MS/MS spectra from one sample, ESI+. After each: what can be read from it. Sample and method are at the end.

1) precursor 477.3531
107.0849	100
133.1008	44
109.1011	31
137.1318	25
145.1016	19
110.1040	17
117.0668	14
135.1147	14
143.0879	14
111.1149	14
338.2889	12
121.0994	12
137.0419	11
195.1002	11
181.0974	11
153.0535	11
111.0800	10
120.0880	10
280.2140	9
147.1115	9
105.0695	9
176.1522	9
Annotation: Small ions: 147.1115 C6H15N2O2+, 145.1016 C11H13+, 137.1318 C10H17+, 109.1011 C8H13+, 105.0695 C8H9+. Retention 869 s.

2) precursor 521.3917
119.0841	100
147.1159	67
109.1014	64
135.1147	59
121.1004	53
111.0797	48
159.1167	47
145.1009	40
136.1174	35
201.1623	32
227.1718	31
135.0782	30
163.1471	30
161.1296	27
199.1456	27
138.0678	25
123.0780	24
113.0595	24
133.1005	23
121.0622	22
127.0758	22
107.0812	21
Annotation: Small ions: 159.1167 C12H15+, 145.1009 C11H13+, 127.0758 C7H11O2+, 109.1014 C8H13+. Retention 875 s.

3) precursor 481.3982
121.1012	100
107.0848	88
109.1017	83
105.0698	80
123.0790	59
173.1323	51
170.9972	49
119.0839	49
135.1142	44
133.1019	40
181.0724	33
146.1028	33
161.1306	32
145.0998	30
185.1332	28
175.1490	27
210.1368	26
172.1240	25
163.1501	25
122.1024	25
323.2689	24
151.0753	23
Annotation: Small ions: 173.1323 C13H17+, 109.1017 C8H13+, 105.0698 C8H9+. Tentative formulas, best first: C28H53N2O4+ (score 0.30, explains 78%). Retention 882 s.

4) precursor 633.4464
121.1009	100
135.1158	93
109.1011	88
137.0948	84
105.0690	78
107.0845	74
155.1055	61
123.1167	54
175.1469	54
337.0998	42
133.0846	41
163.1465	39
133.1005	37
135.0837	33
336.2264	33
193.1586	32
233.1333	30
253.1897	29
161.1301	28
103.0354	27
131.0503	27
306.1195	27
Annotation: Small ions: 123.1167 C9H15+, 109.1011 C8H13+. Tentative formulas, best first: C36H61N2O7+ (score 0.19, explains 89%). Retention 879 s.

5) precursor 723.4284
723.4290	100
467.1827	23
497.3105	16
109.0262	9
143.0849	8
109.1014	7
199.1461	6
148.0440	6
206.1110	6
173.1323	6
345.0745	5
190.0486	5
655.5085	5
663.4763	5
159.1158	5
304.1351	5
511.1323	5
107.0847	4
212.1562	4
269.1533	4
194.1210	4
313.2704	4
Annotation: Small ions: 173.1323 C13H17+, 143.0849 C11H11+, 109.1014 C8H13+. Retention 878 s.

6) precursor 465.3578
109.1008	100	C8H13+
107.0850	83	C8H11+
133.1010	50
121.1012	37
161.1303	30
197.1291	29
171.1141	29
161.0948	26	C11H13O+
105.0695	24	C8H9+
235.2027	22	C16H27O+
107.0523	22
145.1015	20	C11H13+
237.1366	17
135.0781	15
131.0860	13	C10H11+
240.1808	13
109.0615	13
132.0814	12
201.0648	11
244.1080	11
297.2531	10
265.1938	10
Annotation: Ion formula probably C28H49O5+. (p = 0.59). Retention 879 s.

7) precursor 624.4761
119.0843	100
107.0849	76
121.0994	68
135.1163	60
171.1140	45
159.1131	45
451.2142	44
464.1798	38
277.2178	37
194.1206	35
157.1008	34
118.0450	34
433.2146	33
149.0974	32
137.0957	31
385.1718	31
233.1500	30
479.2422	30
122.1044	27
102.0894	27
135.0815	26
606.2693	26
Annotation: Small ions: 157.1008 C12H13+, 135.1163 C10H15+. Retention 873 s.

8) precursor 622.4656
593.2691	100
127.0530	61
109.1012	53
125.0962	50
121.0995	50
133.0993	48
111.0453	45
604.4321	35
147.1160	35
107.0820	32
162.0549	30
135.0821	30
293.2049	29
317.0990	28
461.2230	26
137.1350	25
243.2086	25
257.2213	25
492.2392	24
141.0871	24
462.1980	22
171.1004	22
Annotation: Small ions: 109.1012 C8H13+. Retention 879 s.

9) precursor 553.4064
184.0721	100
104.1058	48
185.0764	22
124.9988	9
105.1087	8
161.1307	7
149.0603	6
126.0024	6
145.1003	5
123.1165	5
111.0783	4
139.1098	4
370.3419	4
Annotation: Likely the lipid PC O-20:0 (C28H58NO7P, [M+H]+). What was isolated is the M+1 isotope of that ion. (p = 0.77). Retention 884 s.

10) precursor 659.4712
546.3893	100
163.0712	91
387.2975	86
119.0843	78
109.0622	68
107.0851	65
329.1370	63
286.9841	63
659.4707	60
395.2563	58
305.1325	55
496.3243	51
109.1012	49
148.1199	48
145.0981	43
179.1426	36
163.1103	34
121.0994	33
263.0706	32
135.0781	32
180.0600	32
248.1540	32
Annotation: Small ions: 109.1012 C8H13+, 107.0851 C8H11+. Retention 874 s.

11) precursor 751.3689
751.3674	100	precursor
733.3571	82	C43H49N4O7+ (H2O lost)
701.3317	37	C42H45N4O6+ (CH6O2 lost)
111.0786	22
112.1117	21	C7H14N+
121.0996	20
632.3466	19	C40H46N3O4+ (C3H5NO4 lost)
227.1239	19	C7H19N2O6+
657.3374	18
139.0731	16
673.3354	16	C41H45N4O5+ (C2H6O3 lost)
552.2747	15	C35H38NO5+ (C8H13N3O3 lost)
591.2624	14
377.2732	14	C17H37N4O5+
201.1632	13	C15H21+
439.2438	12
141.0902	12	C8H13O2+
492.2469	11	C28H34N3O5+
215.1421	11	C15H19O+
399.1707	11
476.2109	10
284.0226	10
Annotation: Ion formula probably C43H51N4O8+. (p = 0.80). Retention 869 s.

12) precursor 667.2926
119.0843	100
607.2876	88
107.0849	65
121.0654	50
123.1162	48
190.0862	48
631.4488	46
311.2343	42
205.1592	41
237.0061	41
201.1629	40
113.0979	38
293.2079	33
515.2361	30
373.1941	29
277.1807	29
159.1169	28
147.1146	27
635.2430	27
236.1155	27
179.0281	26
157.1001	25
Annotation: Small ions: 159.1169 C12H15+, 123.1162 C9H15+, 121.0654 C8H9O+. Retention 875 s.

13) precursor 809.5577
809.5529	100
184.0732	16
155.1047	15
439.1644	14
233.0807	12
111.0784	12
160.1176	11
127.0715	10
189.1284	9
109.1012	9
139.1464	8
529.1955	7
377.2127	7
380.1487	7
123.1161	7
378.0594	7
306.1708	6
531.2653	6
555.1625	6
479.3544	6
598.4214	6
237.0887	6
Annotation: Small ions: 139.1464 C10H19+, 109.1012 C8H13+. Retention 875 s.

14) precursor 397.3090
107.0855	100	C8H11+
159.1162	49	C12H15+
175.1110	46	C12H15O+
133.1007	32
173.0927	32
197.1342	31
149.1312	31	C11H17+
201.1239	23
123.1171	22	C9H15+
143.0847	21	C11H11+
187.1472	18	C14H19+
241.1894	18
174.9669	18
183.1153	17	C14H15+
131.0836	17
255.2180	15
135.0791	15	C9H11O+
119.0855	14	C9H11+
105.0730	13
189.1624	11	C14H21+
228.1830	10
147.0805	10	C10H11O+
Annotation: Ion formula probably C27H41O2+. (p = 0.66). Retention 883 s.
Possible structures (probability): Calcitetrol, C=C1C(=CC=C2CCCC3(C)C2CCC3C(C)CCC(O)C(C)(C)O)CC(O)CC1O as [M+H-2H2O]+, p=0.09; CCC(C)C=CC(C)C1CCC2C34C=CC5(CCCCC5(C)C3=CCC12C)OO4 as [M+H]+, p=0.03; something else, p=0.88

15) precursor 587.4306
107.0847	100	C8H11+
109.1009	73	C8H13+
133.1010	41
121.1002	34
131.0858	33	C10H11+
117.0703	29	C9H9+
153.0518	25
179.1057	25	C11H15O2+
263.1377	24
187.1472	22	C14H19+
163.1103	21	C11H15O+
245.1894	20	C17H25O+
275.1955	20
111.0807	20	C7H11O+
183.1160	20	C14H15+
336.0913	20
359.1827	20	C21H27O5+
141.0904	19	C8H13O2+
135.1142	18
240.1326	18
211.1481	17	C16H19+
122.1035	16
Annotation: Ion formula probably C36H59O6+. (p = 0.57). Retention 880 s.

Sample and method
Organism or sample type: Oldenlandia diffusa
Instrument: 6545 Q-TOF LC/MS
Preparation in this study: 50% ethanol extract; LC-Q-TOF (Agilent 6545), positive ion mode, data-dependent acquisition.
This injection: extract: 50% ethanol; material: herbal medicine (traditional Chinese medicine) extract
Data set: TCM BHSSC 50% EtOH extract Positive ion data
